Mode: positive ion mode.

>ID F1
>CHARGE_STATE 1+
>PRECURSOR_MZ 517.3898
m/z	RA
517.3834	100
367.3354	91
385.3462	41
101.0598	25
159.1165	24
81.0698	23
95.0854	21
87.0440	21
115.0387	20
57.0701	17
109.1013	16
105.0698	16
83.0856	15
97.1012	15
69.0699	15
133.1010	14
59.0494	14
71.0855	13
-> Formula candidates: C32H53O5+ 0.42. Small ions: 159.1165 C12H15+, 133.1010 C10H13+, 115.0387 C5H7O3+, 109.1013 C8H13+, 105.0698 C8H9+, 101.0598 C5H9O2+, 97.1012 C7H13+, 95.0854 C7H11+, 87.0440 C4H7O2+, 83.0856 C6H11+, 81.0698 C6H9+, 71.0855 C5H11+, 69.0699 C5H9+, 59.0494 C3H7O+, 57.0701 C4H9+. It comes off at 9.5 min.

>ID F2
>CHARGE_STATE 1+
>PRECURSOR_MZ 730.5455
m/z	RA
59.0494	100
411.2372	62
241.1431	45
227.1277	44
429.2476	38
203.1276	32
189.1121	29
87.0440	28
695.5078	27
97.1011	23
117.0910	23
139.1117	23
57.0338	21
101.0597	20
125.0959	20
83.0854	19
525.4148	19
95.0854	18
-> Formula candidates: C40H76NO10+ 0.81. If C40H76NO10+: fragments: 695.5078 C40H71O9+, 525.4148 C31H57O6+, 429.2476 C22H37O8+, 241.1431 C13H21O4+, 227.1277 C12H19O4+, 203.1276 C10H19O4+, 189.1121 C9H17O4+, 139.1117 C9H15O+, 125.0959 C8H13O+, 117.0910 C6H13O2+, 101.0597 C5H9O2+, 97.1011 C7H13+, 95.0854 C7H11+, 87.0440 C4H7O2+, 83.0854 C6H11+, 59.0494 C3H7O+, 57.0338 C3H5O+. Losses from the precursor: H2O + NH3 to 695.5078. It comes off at 9.6 min.

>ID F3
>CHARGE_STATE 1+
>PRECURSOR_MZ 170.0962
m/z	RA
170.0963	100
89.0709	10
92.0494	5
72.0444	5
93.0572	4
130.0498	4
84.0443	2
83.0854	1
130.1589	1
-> Ion formula C12H12N+; adduct and structure open. It comes off at 9.3 min.

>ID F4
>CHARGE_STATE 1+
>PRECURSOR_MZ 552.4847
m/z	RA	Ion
89.0596	100
133.0858	53
57.0701	28	C4H9+
71.0855	27	C5H11+
85.1011	22	C6H13+
535.4566	18	C30H63O7+ (NH3 lost)
177.1120	17
283.1748	13	C12H27O7+
59.0494	12	C3H7O+
130.0862	9
97.1011	7	C7H13+
73.0648	5	C4H9O+
168.0630	5
83.0855	5	C6H11+
341.3411	5
117.0908	4	C6H13O2+
-> Tentatively CCCCCCCCCCCCCCCCCCOCCOCCOCCOCCOCCOCCO or a related isomer (C30H62O7, [M+NH4]+). Class: Organooxygen compounds. Confidence 0.66. It comes off at 9.4 min.
Chance of each structure for C30H62O7 [M+NH4]+: CCCCCCCCCCCCCCCCCCOCCOCCOCCOCCOCCOCCO 0.66; other 0.34

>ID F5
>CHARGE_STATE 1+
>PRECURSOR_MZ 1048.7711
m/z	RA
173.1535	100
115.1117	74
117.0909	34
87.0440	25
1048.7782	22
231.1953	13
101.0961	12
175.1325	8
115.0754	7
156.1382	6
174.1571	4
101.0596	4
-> Small ions: 173.1535 C10H21O2+, 156.1382 C9H18NO+, 117.0909 C6H13O2+, 115.1117 C7H15O+, 115.0754 C6H11O2+, 101.0961 C6H13O+, 87.0440 C4H7O2+. It comes off at 9.4 min.

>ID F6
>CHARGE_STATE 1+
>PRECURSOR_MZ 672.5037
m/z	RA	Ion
227.1275	100	C12H19O4+
399.2373	64	C21H35O7+
189.1120	50	C9H17O4+
109.1011	45	C8H13+
125.0960	45	C8H13O+
467.3727	36	C28H51O5+
483.3673	34	C28H51O6+
381.2265	31
97.1011	30	C7H13+
637.4662	26	C37H65O8+ (H2O + NH3 lost)
67.0543	25	C5H7+
59.0494	23	C3H7O+
101.0596	20	C5H9O2+
95.0854	18	C7H11+
83.0854	17	C6H11+
57.0701	15	C4H9+
173.1170	15	C9H17O3+
81.0698	14	C6H9+
-> Best ion formula, uncertain: C37H70NO9+. It comes off at 9.5 min.

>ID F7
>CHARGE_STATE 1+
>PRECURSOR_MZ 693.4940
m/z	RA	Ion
693.4877	100	precursor
59.0494	27	C3H7O+
101.0597	7	C5H9O2+
211.0936	6	C9H16NaO4+
409.2196	6	C20H34NaO7+
117.0910	6	C6H13O2+
505.3904	6
87.0440	6	C4H7O2+
57.0338	5	C3H5O+
57.0702	5	C4H9+
95.0854	5	C7H11+
115.0754	5	C6H11O2+
73.0648	4	C4H9O+
81.0699	4	C6H9+
533.3809	4	C30H54NaO6+
89.0596	4
97.1012	4	C7H13+
71.0856	4	C5H11+
-> Best ion formula, uncertain: C38H70NaO9+. It comes off at 9.6 min.

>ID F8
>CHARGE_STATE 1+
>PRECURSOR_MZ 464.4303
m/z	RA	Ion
89.0596	100
71.0855	67	C5H11+
57.0702	59	C4H9+
85.1011	48	C6H13+
133.0858	39
447.4042	38	C26H55O5+ (NH3 lost)
195.1227	38	C8H19O5+
59.0494	25	C3H7O+
117.0909	10	C6H13O2+
177.1120	10
107.0702	8	C4H11O3+
99.1167	8	C7H15+
448.4071	7
97.1012	6	C7H13+
130.0862	6
83.0855	6	C6H11+
151.0963	6	C6H15O4+
255.2678	5	C17H35O+
-> Tentatively 2-[2-[2-(2-octadecoxyethoxy)ethoxy]ethoxy]ethanol, CCCCCCCCCCCCCCCCCCOCCOCCOCCOCCO or a related isomer (C26H54O5, [M+NH4]+). Confidence 0.52. It comes off at 9.5 min.
Chance of each structure for C26H54O5 [M+NH4]+: 2-[2-[2-(2-octadecoxyethoxy)ethoxy]ethoxy]ethanol, CCCCCCCCCCCCCCCCCCOCCOCCOCCOCCO 0.42; other 0.58

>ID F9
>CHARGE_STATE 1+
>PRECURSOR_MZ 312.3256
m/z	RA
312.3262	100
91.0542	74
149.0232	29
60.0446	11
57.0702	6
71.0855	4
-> C20H42NO+; most likely C20H41NO as [M+H]+. No structure assigned. It comes off at 9.5 min.

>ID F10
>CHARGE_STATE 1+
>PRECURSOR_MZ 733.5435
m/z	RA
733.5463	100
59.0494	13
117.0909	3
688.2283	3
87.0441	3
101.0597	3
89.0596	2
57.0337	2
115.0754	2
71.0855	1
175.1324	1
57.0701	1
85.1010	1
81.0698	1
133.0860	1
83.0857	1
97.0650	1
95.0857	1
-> Formula candidates: C40H77O11+ 0.30. Small ions: 133.0860 C6H13O3+, 117.0909 C6H13O2+, 115.0754 C6H11O2+, 101.0597 C5H9O2+, 97.0650 C6H9O+, 95.0857 C7H11+, 89.0596 C4H9O2+, 87.0441 C4H7O2+, 85.1010 C6H13+, 83.0857 C6H11+, 81.0698 C6H9+, 71.0855 C5H11+, 59.0494 C3H7O+, 57.0701 C4H9+, 57.0337 C3H5O+. It comes off at 9.3 min.

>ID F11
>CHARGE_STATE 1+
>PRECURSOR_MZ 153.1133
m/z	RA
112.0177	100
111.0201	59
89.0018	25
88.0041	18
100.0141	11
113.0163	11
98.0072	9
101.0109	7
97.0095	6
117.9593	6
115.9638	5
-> Ion formula C7H13N4+; adduct and structure open. A better scan would help confirm this. Some main peaks are unassigned, so the spectrum may be mixed. It comes off at 9.6 min.

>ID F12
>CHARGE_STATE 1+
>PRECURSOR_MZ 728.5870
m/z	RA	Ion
89.0596	100
133.0858	56
71.0855	26	C5H11+
57.0701	24	C4H9+
177.1120	21
85.1011	19	C6H13+
87.0440	9	C4H7O2+
117.0909	8	C6H13O2+
73.0648	8	C4H9O+
97.1011	8	C7H13+
130.0862	8
83.0855	6	C6H11+
711.5598	5	C38H79O11+ (NH3 lost)
341.3411	5	C22H45O2+
59.0494	5	C3H7O+
111.1167	4	C8H15+
-> Tentatively CCCCCCCCCCCCCCCCCCOCCOCCOCCOCCOCCOCCOCCOCCOCCOCCO or a related isomer (C38H78O11, [M+NH4]+). Class: Organooxygen compounds. Confidence 0.68. It comes off at 9.3 min.
Chance of each structure for C38H78O11 [M+NH4]+: CCCCCCCCCCCCCCCCCCOCCOCCOCCOCCOCCOCCOCCOCCOCCOCCO 0.68; other 0.32

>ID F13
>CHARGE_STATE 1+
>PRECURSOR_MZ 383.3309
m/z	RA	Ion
383.3304	100	precursor
81.0698	18	C6H9+
95.0854	8	C7H11+
109.1011	6	C8H13+
57.0702	6	C4H9+
157.1010	4	C12H13+
71.0856	3	C5H11+
83.0854	3	C6H11+
107.0490	3	C7H7O+
365.3199	3	C27H41+ (H2O lost)
97.1012	3	C7H13+
341.3595	3
67.0543	3	C5H7+
69.0699	3	C5H9+
135.1165	2	C10H15+
247.2418	2	C18H31+
107.0855	2	C8H11+
123.1166	2	C9H15+
-> Tentatively 3,5-cholestadien-7-one, CC(C)CCCC(C)C1CCC2C3C(=O)C=C4C=CCCC4(C)C3CCC12C or a related isomer (C27H42O, [M+H]+). Class: Steroids and steroid derivatives. Confidence 0.51. It comes off at 9.4 min.
Chance of each structure for C27H42O [M+H]+: 3,5-cholestadien-7-one, CC(C)CCCC(C)C1CCC2C3C(=O)C=C4C=CCCC4(C)C3CCC12C 0.41; CC(C)CCCC(C)C1CCC2C3=CC=C4CC(=O)CCC4(C)C3CCC21C 0.20; CC(C)CCCC(C)C1CCC2C3=CC(=O)C4CC=CCC4(C)C3CCC21C 0.06; other 0.33

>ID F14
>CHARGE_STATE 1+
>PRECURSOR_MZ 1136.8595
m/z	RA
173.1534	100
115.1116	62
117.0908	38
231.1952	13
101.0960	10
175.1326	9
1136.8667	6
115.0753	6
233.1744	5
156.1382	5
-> Small ions: 173.1534 C10H21O2+, 117.0908 C6H13O2+, 115.1116 C7H15O+, 115.0753 C6H11O2+, 101.0960 C6H13O+. It comes off at 9.5 min.

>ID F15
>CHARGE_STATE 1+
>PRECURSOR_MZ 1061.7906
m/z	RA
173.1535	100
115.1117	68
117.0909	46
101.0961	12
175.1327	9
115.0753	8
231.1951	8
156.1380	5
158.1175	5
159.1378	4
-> Small ions: 173.1535 C10H21O2+, 156.1380 C9H18NO+, 117.0909 C6H13O2+, 115.1117 C7H15O+, 115.0753 C6H11O2+, 101.0961 C6H13O+. It comes off at 9.3 min.

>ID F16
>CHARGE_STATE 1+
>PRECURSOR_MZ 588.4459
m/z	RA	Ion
227.1274	100	C12H19O4+
427.3047	75	C24H43O6+
59.0494	68	C3H7O+
383.3149	65	C23H43O4+
57.0701	52	C4H9+
189.1120	44	C9H17O4+
125.0960	42	C8H13O+
553.4090	39	C32H57O7+ (H2O + NH3 lost)
97.1011	29	C7H13+
371.2422	29	C20H35O6+
71.0855	29	C5H11+
95.0854	23	C7H11+
127.1116	20	C8H15O+
109.1010	20	C8H13+
81.0699	16	C6H9+
85.1010	15	C6H13+
83.0854	14	C6H11+
183.1741	13	C12H23O+
-> Best ion formula, uncertain: C32H62NO8+. It comes off at 9.4 min.

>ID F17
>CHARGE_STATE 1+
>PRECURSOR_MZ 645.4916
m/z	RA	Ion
645.4903	100	precursor
129.0908	12	C7H13O2+
59.0493	3	C3H7O+
71.0491	3	C4H7O+
213.1117	2	C11H17O4+
95.0854	1	C7H11+
57.0701	1	C4H9+
83.0854	1	C6H11+
71.0855	1	C5H11+
85.1011	1	C6H13+
81.0698	1	C6H9+
101.0597	1	C5H9O2+
87.0440	1	C4H7O2+
89.0597	1
81.0311	1	C3H6NaO+
117.0909	1	C6H13O2+
130.0943	1
57.0337	1	C3H5O+
-> Tentatively CCCCCCCCCCCCCOCC(C)OCC(C)OCC(C)OCC(C)OCC(C)OCCOCCOCCO or a related isomer (C34H70O9, [M+Na]+). Class: Organooxygen compounds. This ion alone may not settle the call. Confidence 0.51. It comes off at 9.4 min.

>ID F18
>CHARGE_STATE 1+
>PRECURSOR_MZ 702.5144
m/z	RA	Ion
227.1275	100	C12H19O4+
213.1118	95	C11H17O4+
383.2058	79	C20H31O7+
401.2164	59	C20H33O8+
59.0493	54	C3H7O+
189.1120	54	C9H17O4+
175.0963	49	C8H15O4+
125.0959	46	C8H13O+
83.0854	46	C6H11+
667.4769	36	C38H67O9+ (H2O + NH3 lost)
511.3991	34	C30H55O6+
97.1011	33	C7H13+
497.3830	33	C29H53O6+
111.0803	26	C7H11O+
87.0440	20	C4H7O2+
157.0857	18	C8H13O3+
71.0855	15	C5H11+
57.0701	14	C4H9+
-> Best ion formula, uncertain: C38H72NO10+. It comes off at 9.4 min.

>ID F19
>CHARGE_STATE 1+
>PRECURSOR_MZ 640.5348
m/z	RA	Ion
89.0596	100
133.0858	55
71.0855	27	C5H11+
57.0701	26	C4H9+
177.1119	20
85.1011	19	C6H13+
623.5087	10	C34H71O9+ (NH3 lost)
97.1011	8	C7H13+
130.0862	8
73.0647	7	C4H9O+
371.2271	7	C16H35O9+
117.0908	6	C6H13O2+
87.0440	6	C4H7O2+
341.3409	6	C22H45O2+
83.0854	5	C6H11+
111.1167	4	C8H15+
69.0699	4	C5H9+
-> Tentatively CCCCCCCCCCCCCCCCCCOCCOCCOCCOCCOCCOCCOCCOCCO or a related isomer (C34H70O9, [M+NH4]+). Class: Organooxygen compounds. Confidence 0.60. It comes off at 9.4 min.
Chance of each structure for C34H70O9 [M+NH4]+: CCCCCCCCCCCCCCCCCCOCCOCCOCCOCCOCCOCCOCCOCCO 0.60; other 0.40

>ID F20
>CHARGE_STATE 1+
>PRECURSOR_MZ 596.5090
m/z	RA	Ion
89.0596	100
133.0858	54
71.0855	28	C5H11+
57.0701	26	C4H9+
85.1011	20	C6H13+
177.1120	18
579.4827	13	C32H67O8+ (NH3 lost)
327.2010	9	C14H31O8+
130.0862	8
97.1011	8	C7H13+
59.0494	7	C3H7O+
73.0648	7	C4H9O+
83.0854	6	C6H11+
117.0909	6	C6H13O2+
341.3410	5
87.0440	5	C4H7O2+
111.1168	4	C8H15+
-> Tentatively CCCCCCCCCCCCCCCCCCOCCOCCOCCOCCOCCOCCOCCO or a related isomer (C32H66O8, [M+NH4]+). Class: Organooxygen compounds. Confidence 0.51. It comes off at 9.4 min.
Chance of each structure for C32H66O8 [M+NH4]+: CCCCCCCCCCCCCCCCCCOCCOCCOCCOCCOCCOCCOCCO 0.51; other 0.49

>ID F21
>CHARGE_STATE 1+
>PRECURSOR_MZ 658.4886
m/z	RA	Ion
227.1276	100	C12H19O4+
385.2218	72	C20H33O7+
95.0855	67	C7H11+
189.1120	48	C9H17O4+
125.0960	42	C8H13O+
367.2111	39
59.0494	37	C3H7O+
453.3573	37	C27H49O5+
483.3674	34	C28H51O6+
623.4506	33	C36H63O8+ (H2O + NH3 lost)
97.1011	32	C7H13+
83.0855	25	C6H11+
213.1119	24	C11H17O4+
87.0440	23	C4H7O2+
109.1011	21	C8H13+
57.0701	21	C4H9+
71.0856	19	C5H11+
67.0543	16	C5H7+
-> Best ion formula, uncertain: C36H68NO9+. It comes off at 9.3 min.

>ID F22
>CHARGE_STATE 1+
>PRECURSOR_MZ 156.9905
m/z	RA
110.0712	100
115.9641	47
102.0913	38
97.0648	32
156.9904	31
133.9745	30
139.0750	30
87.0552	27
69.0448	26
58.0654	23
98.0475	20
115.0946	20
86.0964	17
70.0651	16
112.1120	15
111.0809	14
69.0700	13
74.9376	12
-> Unknown. It comes off at 9.6 min.

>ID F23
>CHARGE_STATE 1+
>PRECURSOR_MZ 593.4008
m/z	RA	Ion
593.4008	100	precursor
211.0939	17	C9H16NaO4+
87.0440	13	C4H7O2+
57.0701	11	C4H9+
59.0494	10	C3H7O+
449.2872	8	C24H42NaO6+
89.0596	7
71.0855	6	C5H11+
383.3149	6	C23H43O4+
95.0855	5	C7H11+
73.0648	5	C4H9O+
393.2237	5	C20H34NaO6+
85.1011	4	C6H13+
227.1275	4	C12H19O4+
109.1009	4	C8H13+
269.2473	4	C17H33O2+
127.1116	3	C8H15O+
81.0697	3	C6H9+
-> Best ion formula, uncertain: C32H58NaO8+. It comes off at 9.4 min.

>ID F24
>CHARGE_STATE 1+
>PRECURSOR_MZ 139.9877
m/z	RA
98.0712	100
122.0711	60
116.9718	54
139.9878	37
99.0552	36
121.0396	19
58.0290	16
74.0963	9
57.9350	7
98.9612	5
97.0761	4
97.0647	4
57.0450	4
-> Unknown. It comes off at 9.4 min.

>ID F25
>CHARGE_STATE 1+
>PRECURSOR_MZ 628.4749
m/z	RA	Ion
95.0855	100	C7H11+
355.2110	89	C19H31O6+
453.3568	63	C27H49O5+
59.0494	53	C3H7O+
81.0699	43	C6H9+
109.1011	32	C8H13+
57.0702	26	C4H9+
159.1013	23	C8H15O3+
467.3729	22	C28H51O5+
67.0543	21	C5H7+
71.0856	21	C5H11+
439.3409	21	C26H47O5+
83.0854	13	C6H11+
89.0596	13
85.1010	12	C6H13+
97.1011	11	C7H13+
117.0909	10	C6H13O2+
69.0700	9	C5H9+
-> Best ion formula, uncertain: C35H66NO8+. It comes off at 9.6 min.

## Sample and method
Source given for the study: built environment
MS platform: Q Exactive
Preparation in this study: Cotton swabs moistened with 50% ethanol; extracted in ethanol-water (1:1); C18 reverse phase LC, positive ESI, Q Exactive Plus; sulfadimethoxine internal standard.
Setting: office building
Method: C18 positive ESI Q Exactive Plus
Material: metal surface swab
Surface location: stair_handrail
Extract: 50% ethanol
Data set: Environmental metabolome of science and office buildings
